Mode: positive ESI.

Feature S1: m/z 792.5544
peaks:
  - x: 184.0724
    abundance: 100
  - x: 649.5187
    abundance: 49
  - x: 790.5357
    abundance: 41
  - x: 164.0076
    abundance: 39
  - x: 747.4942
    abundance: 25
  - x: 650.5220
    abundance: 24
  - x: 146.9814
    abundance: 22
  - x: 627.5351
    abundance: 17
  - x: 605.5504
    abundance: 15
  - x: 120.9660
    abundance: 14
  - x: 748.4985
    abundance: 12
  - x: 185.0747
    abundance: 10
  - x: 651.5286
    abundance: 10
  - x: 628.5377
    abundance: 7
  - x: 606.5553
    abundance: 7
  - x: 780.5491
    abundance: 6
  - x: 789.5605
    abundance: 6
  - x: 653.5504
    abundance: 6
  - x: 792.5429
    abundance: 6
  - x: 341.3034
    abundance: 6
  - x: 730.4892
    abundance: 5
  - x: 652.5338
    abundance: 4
The ion is C45H79NO8P+. A better scan would help confirm this. Retention time: 9.5 min.
Fragment ions: 341.3034 = C21H41O3+; 605.5504 = C39H73O4+; 627.5351 = C41H71O4+; 653.5504 = C43H73O4+; 747.4942 = C43H72O8P+ (loss of C2H7N)

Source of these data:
Organism: Mus musculus
Instrument: impact
Preparation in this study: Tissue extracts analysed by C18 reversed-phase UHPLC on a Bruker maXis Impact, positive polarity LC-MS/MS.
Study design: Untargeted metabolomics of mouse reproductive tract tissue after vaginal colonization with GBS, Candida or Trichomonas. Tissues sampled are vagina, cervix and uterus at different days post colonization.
Method: C18 RP-UHPLC positive maXis Impact
Treatment: Candida colonization
Material: vagina
Repository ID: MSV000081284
